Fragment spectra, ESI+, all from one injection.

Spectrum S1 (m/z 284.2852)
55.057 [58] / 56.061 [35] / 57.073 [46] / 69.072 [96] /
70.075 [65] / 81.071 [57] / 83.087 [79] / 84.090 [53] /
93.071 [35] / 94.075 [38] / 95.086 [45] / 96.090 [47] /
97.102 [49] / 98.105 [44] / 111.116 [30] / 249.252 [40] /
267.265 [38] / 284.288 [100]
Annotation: Fragments with one fitting formula: 81.071 C6H9+. No confident formula. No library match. It comes off at 526 s.

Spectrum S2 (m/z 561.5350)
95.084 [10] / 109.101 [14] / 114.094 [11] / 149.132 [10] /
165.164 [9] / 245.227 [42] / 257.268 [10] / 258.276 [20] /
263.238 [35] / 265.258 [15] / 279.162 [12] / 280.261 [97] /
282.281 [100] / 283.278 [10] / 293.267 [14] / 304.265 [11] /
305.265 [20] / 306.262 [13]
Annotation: Fragments with one fitting formula: 165.164 C12H21+, 149.132 C11H17+, 109.101 C8H13+. No confident formula. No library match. It comes off at 526 s.

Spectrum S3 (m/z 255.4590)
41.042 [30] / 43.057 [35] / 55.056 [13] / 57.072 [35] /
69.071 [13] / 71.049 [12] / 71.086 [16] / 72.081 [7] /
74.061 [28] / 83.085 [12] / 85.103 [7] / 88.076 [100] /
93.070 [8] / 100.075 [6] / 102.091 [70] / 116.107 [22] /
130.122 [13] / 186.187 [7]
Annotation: No confident formula. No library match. It comes off at 524 s.

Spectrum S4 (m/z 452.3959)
45.037 [12] / 80.050 [8] / 81.070 [10] [C6H9+] / 83.084 [4] /
85.100 [8] [C6H13+] / 89.061 [75] / 95.087 [4] / 105.075 [6] /
133.086 [53] / 145.106 [3] / 151.095 [6] / 177.111 [14] /
221.140 [4] / 239.150 [100] [C10H23O6+] / 256.259 [4] / 263.241 [6] /
280.264 [9] / 435.367 [19] [C24H51O6+ (loss of NH3)]
Annotation: Likely CCCCCCCCCCCCCCOCCOCCOCCOCCOCCO or a close isomer (C24H50O6, [M+NH4]+). Likely class: Organooxygen compounds. Estimated probability 0.72. It comes off at 521 s.
Chance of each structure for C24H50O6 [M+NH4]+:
0.72 CCCCCCCCCCCCCCOCCOCCOCCOCCOCCO
0.28 other

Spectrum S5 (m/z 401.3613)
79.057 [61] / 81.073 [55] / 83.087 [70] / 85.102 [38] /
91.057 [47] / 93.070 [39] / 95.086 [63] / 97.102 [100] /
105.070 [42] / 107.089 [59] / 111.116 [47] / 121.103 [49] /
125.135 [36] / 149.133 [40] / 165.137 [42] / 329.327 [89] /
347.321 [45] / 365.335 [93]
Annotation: Fragments with one fitting formula: 149.133 C11H17+, 105.070 C8H9+, 97.102 C7H13+, 95.086 C7H11+, 93.070 C7H9+, 85.102 C6H13+. No confident formula. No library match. It comes off at 515 s.

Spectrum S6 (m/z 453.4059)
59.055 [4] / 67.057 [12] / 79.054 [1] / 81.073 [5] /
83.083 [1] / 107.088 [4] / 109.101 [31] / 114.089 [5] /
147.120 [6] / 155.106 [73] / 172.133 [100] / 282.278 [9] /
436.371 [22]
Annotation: Formula candidates: C27H53N2O3+ 0.62. Top candidate: [M+H]+ of C27H52N2O3. Assuming C27H53N2O3+: peaks explained: 282.278 C18H36NO+, 172.133 C9H18NO2+, 155.106 C9H15O2+, 109.101 C8H13+. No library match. It comes off at 531 s.

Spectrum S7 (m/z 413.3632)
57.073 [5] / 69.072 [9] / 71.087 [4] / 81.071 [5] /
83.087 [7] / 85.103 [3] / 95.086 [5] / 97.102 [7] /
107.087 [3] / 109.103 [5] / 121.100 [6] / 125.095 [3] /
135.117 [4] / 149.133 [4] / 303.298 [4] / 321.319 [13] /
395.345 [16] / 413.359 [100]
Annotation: Fragments with one fitting formula: 149.133 C11H17+, 135.117 C10H15+, 97.102 C7H13+, 95.086 C7H11+, 83.087 C6H11+, 71.087 C5H11+. No confident formula. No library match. It comes off at 520 s.

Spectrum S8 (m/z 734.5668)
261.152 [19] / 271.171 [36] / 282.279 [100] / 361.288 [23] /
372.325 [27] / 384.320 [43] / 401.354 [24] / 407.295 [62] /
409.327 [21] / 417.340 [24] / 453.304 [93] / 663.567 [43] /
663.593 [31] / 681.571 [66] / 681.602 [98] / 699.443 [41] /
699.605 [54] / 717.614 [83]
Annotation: Best ion formula, uncertain: C40H81NO8P+. It comes off at 529 s.

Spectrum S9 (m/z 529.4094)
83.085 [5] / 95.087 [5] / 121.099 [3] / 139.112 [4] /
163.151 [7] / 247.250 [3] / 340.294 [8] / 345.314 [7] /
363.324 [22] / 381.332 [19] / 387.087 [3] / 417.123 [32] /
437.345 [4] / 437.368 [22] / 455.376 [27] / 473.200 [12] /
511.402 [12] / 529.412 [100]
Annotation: Best ion formula, uncertain: C30H57O7+. A better scan would help confirm this. It comes off at 517 s.

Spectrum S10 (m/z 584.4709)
45.037 [10] / 89.060 [44] [C4H9O2+] / 133.086 [41] [C6H13O3+] / 149.099 [4] /
177.114 [13] [C8H17O4+] / 195.125 [4] / 239.137 [5] / 265.166 [6] [C12H25O6+] /
327.209 [4] / 371.228 [84] [C16H35O9+] / 371.249 [6] / 417.265 [4] /
531.434 [8] / 541.418 [8] / 549.422 [9] / 567.448 [25] [C30H63O9+ (loss of NH3)] /
567.480 [6] / 584.470 [100] [C30H66NO9+ precursor]
Annotation: Ion C30H66NO9+, likely [M+NH4]+ of C30H62O9; structure open. Estimated probability 0.78. It comes off at 514 s.
Chance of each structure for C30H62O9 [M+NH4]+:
0.43 CCCCCCCCCCCCCCOCCOCCOCCOCCOCCOCCOCCOCCO
0.05 CCCCCCCCCCCCC(C)OCCOCCOCCOCCOCCOCCOCCOCCO (in silico)
0.52 other

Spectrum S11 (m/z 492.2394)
91.059 [8] / 105.071 [22] [C8H9+] / 107.049 [40] [C7H7O+] / 133.065 [34] [C9H9O+] /
144.060 [9] / 145.065 [28] [C10H9O+] / 147.077 [8] / 157.064 [11] [C11H9O+] /
159.080 [13] [C11H11O+] / 163.075 [60] [C10H11O2+] / 189.091 [12] [C12H13O2+] / 207.105 [10] [C15H13N+•] /
251.099 [10] / 295.133 [14] [C19H19O3+] / 451.326 [17] / 457.210 [11] /
457.333 [17] / 492.234 [100] [C29H34NO6+ precursor]
Annotation: Ion C29H34NO6+, likely [M+NH4]+ of C29H30O6; structure open. Estimated probability 0.92. It comes off at 521 s.
Chance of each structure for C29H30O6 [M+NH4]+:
0.09 c1ccc(OCC2CO2)c(Cc2cccc(Cc3ccccc3OCC3CO3)c2OCC2CO2)c1
0.06 CC(c1ccc(OCC2CO2)cc1)(c1ccc(OCC2CO2)cc1)c1ccc(OCC2CO2)cc1
0.04 c1cc(OCC2CO2)ccc1Cc1ccc(Cc2ccc(OCC3CO3)cc2)c(OCC2CO2)c1
0.81 other

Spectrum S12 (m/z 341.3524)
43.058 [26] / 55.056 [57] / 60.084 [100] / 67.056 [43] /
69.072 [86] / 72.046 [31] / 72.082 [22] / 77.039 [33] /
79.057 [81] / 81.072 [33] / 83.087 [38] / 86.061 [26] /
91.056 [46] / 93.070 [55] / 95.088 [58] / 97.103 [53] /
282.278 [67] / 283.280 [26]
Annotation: Composition C21H45N2O+; not identified further. A better scan would help confirm this. It comes off at 529 s.

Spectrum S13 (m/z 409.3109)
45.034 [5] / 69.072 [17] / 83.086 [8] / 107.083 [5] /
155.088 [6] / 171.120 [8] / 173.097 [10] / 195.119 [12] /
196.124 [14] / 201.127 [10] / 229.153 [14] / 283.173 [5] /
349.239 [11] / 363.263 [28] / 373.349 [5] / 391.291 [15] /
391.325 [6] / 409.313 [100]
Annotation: Best ion formula, uncertain: C28H41O2+. Another ion of the same compound would help confirm this. It comes off at 521 s.

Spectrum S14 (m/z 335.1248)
67.053 [6] [C5H7+] / 80.049 [5] / 121.032 [21] / 149.024 [28] [C8H5O3+] /
335.124 [100] [C19H20NaO4+ precursor]
Annotation: [M+Na]+ of C19H20O4; a weak lead is c1cc(OCC2CO2)ccc1Cc1ccc(OCC2CO2)cc1 or something close to it. Another ion of the same compound would help confirm this. Estimated probability 0.51. It comes off at 518 s.

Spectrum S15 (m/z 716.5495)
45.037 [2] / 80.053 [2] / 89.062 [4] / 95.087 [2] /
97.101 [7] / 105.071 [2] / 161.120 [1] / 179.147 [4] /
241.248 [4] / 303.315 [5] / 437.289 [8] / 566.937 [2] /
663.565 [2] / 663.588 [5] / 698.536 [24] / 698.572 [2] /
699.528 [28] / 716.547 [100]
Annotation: Precursor loses NH3 to 699.528, H2O to 698.536. Fragments with one fitting formula: 105.071 C8H9+, 97.101 C7H13+. No confident formula. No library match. It comes off at 515 s.

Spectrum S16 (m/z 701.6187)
105.069 [2] / 117.070 [1] / 131.085 [2] / 355.304 [6] /
367.309 [2] / 384.324 [49] / 401.350 [34] / 665.594 [100] [C44H77N2O2+ (loss of 2 H2O)] /
666.477 [1] / 666.592 [2] / 666.620 [2] / 683.445 [1] /
683.604 [21] [C44H79N2O3+ (loss of H2O)] / 701.613 [33] [C44H81N2O4+ precursor]
Annotation: [M+H]+ of C44H80N2O4; a weak lead is CCCCCCC(O)CCCCCCCCCCC(=O)NCc1cccc(CNC(=O)CCCCCCCCCCC(O)CCCCCC)c1 or something close to it. Estimated probability 0.55. It comes off at 516 s.
Chance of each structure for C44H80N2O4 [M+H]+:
0.55 CCCCCCC(O)CCCCCCCCCCC(=O)NCc1cccc(CNC(=O)CCCCCCCCCCC(O)CCCCCC)c1
0.05 CCCCCCC(O)CCCCCCCCCCC(=O)NCc1ccc(CNC(=O)CCCCCCCCCCC(O)CCCCCC)cc1
0.40 other

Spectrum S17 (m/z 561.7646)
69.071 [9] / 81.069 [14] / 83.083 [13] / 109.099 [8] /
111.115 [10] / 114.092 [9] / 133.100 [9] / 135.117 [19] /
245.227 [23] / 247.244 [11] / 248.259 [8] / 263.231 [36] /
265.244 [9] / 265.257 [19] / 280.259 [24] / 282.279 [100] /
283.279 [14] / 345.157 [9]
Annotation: Fragments with one fitting formula: 135.117 C10H15+, 114.092 C6H12NO+. No confident formula. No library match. It comes off at 529 s.

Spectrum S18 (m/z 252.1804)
45.036 [37] / 73.029 [100] [C3H5O2+] / 89.060 [24] [C4H9O2+] / 101.097 [16] [C6H13O+] /
133.085 [6] [C6H13O3+] / 151.096 [12] [C6H15O4+] / 207.162 [5]
Annotation: [M+NH4]+ of C11H22O5; best candidate, uncertain: 2-[2-(2-butoxyethoxy)ethoxy]ethyl formate, CCCCOCCOCCOCCOC=O. Likely class: Carboxylic acids and derivatives. Estimated probability 0.53. It comes off at 518 s.
Chance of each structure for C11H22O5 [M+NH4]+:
0.53 2-[2-(2-butoxyethoxy)ethoxy]ethyl formate, CCCCOCCOCCOCCOC=O
0.47 other

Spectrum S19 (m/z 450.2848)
83.085 [10] [C6H11+] / 105.069 [16] [C8H9+] / 107.050 [52] [C7H7O+] / 109.069 [7] /
117.073 [7] / 119.087 [14] [C9H11+] / 121.067 [18] / 133.066 [91] [C9H9O+] /
135.079 [14] [C9H11O+] / 147.082 [100] / 163.077 [23] [C10H11O2+] / 165.095 [45] /
181.086 [59] [C10H13O3+] / 223.129 [10] / 349.159 [12] / 415.314 [18] /
415.369 [34] / 433.264 [35]
Annotation: Best ion formula, uncertain: C25H40NO6+. A better scan would help confirm this. Estimated probability 0.78. It comes off at 517 s.
Chance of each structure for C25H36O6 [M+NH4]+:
0.11 COCC(O)COc1ccc(C(C)(C)c2ccc(OCC(O)COC(C)C)cc2)cc1
0.06 CC(C)OCC(O)COc1ccc(Cc2ccc(OCC(O)COC(C)C)cc2)cc1 (in silico)
0.83 other

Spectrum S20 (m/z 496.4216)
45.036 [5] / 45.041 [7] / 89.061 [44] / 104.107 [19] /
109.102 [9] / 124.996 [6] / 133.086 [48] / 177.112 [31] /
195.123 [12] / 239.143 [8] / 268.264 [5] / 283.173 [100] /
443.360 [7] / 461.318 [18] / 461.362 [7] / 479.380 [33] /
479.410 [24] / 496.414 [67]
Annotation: Fragments with one fitting formula: 109.102 C8H13+, 104.107 C5H14NO+, 89.061 C4H9O2+. No confident formula. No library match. It comes off at 520 s.

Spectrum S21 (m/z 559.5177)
69.070 [1] / 83.085 [2] / 85.100 [1] / 88.075 [2] /
95.086 [2] / 97.101 [2] / 121.101 [2] / 135.116 [1] /
149.131 [2] / 200.200 [1] / 240.266 [2] / 247.240 [2] /
256.260 [45] / 265.254 [2] / 278.247 [10] / 282.275 [3] /
303.358 [1] / 304.261 [100] [C18H35NNaO+]
Annotation: Ion C34H68N2NaO2+, likely [M+Na]+ of C34H68N2O2; structure open. Likely class: Fatty Acyls. Another ion of the same compound would help confirm this. Estimated probability 0.84. It comes off at 525 s.

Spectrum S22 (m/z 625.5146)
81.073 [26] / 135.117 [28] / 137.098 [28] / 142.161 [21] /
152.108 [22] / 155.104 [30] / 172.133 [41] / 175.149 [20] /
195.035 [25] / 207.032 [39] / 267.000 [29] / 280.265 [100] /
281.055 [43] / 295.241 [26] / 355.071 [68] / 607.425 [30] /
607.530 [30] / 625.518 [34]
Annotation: Fragments with one fitting formula: 152.108 C9H14NO+, 135.117 C10H15+. No confident formula. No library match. It comes off at 519 s.

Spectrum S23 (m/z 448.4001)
57.071 [3] / 69.071 [4] [C5H9+] / 71.086 [4] [C5H11+] / 81.071 [4] [C6H9+] /
83.086 [5] [C6H11+] / 85.102 [3] / 95.086 [4] / 97.102 [4] [C7H13+] /
121.100 [3] / 135.117 [6] [C10H15+] / 149.133 [4] [C11H17+] / 153.128 [3] /
163.147 [3] / 303.304 [9] [C22H39+] / 321.315 [20] [C22H41O+] / 339.329 [6] [C22H43O2+] /
395.353 [11] [C25H47O3+ (loss of 2 H2O + NH3)] / 413.362 [100] [C25H49O4+ (loss of H2O + NH3)]
Annotation: Tentatively the lipid MG 22:0;O (C25H50O5, [M+NH4]+). Estimated probability 0.67. It comes off at 519 s.

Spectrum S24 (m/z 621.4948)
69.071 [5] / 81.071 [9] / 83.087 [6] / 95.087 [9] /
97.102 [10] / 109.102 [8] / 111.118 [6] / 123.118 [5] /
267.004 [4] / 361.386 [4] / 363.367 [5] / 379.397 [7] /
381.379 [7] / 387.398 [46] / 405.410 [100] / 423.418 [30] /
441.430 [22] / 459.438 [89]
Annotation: Composition C34H69O9+; not identified further. It comes off at 519 s.

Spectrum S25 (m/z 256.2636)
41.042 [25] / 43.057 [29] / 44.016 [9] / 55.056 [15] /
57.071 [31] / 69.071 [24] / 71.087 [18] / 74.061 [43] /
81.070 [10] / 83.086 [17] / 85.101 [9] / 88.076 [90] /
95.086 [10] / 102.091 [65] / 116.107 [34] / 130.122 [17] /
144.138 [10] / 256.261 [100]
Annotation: Formula candidates: C16H34NO+ 0.68. Top candidate: [M+H]+ of C16H33NO. Assuming C16H34NO+: fragments: 144.138 C8H18NO+, 130.122 C7H16NO+, 116.107 C6H14NO+, 102.091 C5H12NO+, 95.086 C7H11+, 88.076 C4H10NO+, 85.101 C6H13+, 83.086 C6H11+, 81.070 C6H9+, 74.061 C3H8NO+, 71.087 C5H11+, 69.071 C5H9+. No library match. It comes off at 525 s.

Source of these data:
Acquired on: TripleTOF 5600
Method: positive mode, TripleTOF 5600
Run type: pooled QC
Dataset: Nitrogen deposition soil samples
Accession: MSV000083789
